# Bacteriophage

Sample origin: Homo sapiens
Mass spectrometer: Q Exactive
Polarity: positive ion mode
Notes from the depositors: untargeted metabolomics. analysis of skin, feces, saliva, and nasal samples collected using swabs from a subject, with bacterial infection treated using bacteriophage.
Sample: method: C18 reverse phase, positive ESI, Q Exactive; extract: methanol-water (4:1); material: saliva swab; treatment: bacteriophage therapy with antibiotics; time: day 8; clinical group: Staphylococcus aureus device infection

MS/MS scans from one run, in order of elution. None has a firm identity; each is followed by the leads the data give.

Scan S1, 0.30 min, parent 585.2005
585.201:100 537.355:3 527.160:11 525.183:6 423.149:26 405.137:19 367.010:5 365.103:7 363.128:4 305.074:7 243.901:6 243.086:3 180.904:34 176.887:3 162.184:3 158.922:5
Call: Neutral losses: C6H10O5 to 423.149, C6H12O6 to 405.137.

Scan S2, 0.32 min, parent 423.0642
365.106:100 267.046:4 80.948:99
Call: Likely metal adduct ion. Confidence 0.55.

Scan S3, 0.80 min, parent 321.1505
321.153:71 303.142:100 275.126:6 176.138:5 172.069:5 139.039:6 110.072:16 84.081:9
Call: Low-mass fragments fit 139.039 C7H7O3+, 110.072 C5H8N3+, 84.081 C5H10N+. Possible markers: 110.072 (histidine immonium).

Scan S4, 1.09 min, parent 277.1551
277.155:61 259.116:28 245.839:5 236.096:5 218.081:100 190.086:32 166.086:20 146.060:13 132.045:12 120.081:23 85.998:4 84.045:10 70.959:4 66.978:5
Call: Tentative composition C15H21N2O3+. Another ion of the same compound would help confirm this. Confidence 0.86.
Peak assignments: 84.045 C4H6NO+; 120.081 C8H10N+; 132.045 C8H6NO+; 146.060 C9H8NO+; 166.086 C9H12NO2+; 190.086 C11H12NO2+; 218.081 C12H12NO3+; 277.155 C15H21N2O3+ (precursor)

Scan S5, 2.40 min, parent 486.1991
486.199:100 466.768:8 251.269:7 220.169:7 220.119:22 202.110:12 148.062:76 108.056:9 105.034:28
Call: C23H28N5O7+; most likely C23H27N5O7 as [M+H]+. No structure assigned. Confidence 0.86.
Peak assignments: 105.034 C7H5O+; 108.056 C5H6N3+; 148.062 C6H6N5+; 202.110 C10H12N5+; 486.199 C23H28N5O7+ (precursor)
Possible structures for C23H27N5O7 [M+H]+ (probability): CC(=CCNc1ncnc2nc[nH]c12)COC1OC(COC(=O)c2ccccc2)C(O)C(O)C1O (in silico) (0.15); CC(=CCNc1ncnc2nc[nH]c12)COC1OC(CO)C(O)C(O)C1OC(=O)c1ccccc1 (in silico) (0.04); none of these (0.81)

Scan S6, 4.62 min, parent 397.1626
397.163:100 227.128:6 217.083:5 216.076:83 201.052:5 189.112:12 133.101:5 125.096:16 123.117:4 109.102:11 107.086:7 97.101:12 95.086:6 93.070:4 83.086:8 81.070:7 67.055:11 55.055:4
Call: [M+Na]+ of C21H26O6, probably C=CCc1cc(OC)c(OC(C)C(O)c2ccc(O)c(OC)c2)c(OC)c1. Confidence 0.74.
Peak assignments: 55.055 C4H7+; 67.055 C5H7+; 81.070 C6H9+; 83.086 C6H11+; 93.070 C7H9+; 95.086 C7H11+; 97.101 C7H13+; 107.086 C8H11+; 109.102 C8H13+; 123.117 C9H15+; 125.096 C8H13O+; 133.101 C10H13+; 189.112 C9H17O4+; 201.052 C10H10NaO3+; 216.076 C11H13NaO3+•; 217.083 C11H14NaO3+; 227.128 C12H19O4+; 397.163 C21H26NaO6+ (precursor)
Possible structures for C21H26O6 [M+Na]+ (probability): C=CCc1cc(OC)c(OC(C)C(O)c2ccc(O)c(OC)c2)c(OC)c1 (0.74); none of these (0.26)

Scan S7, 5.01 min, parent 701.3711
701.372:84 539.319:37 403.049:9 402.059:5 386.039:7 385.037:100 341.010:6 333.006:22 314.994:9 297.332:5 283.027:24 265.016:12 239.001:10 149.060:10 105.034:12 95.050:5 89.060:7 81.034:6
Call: Tentative formulas, best first: C38H52F3N4O3S+ (90% of fragment height). Neutral losses: C6H10O5 to 539.319. Low-mass fragments fit 95.050 C6H7O+, 89.060 C4H9O2+, 81.034 C5H5O+.

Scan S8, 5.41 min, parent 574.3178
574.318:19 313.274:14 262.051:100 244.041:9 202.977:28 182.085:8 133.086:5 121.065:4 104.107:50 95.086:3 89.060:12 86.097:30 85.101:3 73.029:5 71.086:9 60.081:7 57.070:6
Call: Low-mass fragments fit 133.086 C6H13O3+, 104.107 C5H14NO+, 89.060 C4H9O2+, 86.097 C5H12N+, 71.086 C5H11+, 60.081 C3H10N+, 57.070 C4H9+. Possible markers: 104.107 (choline).
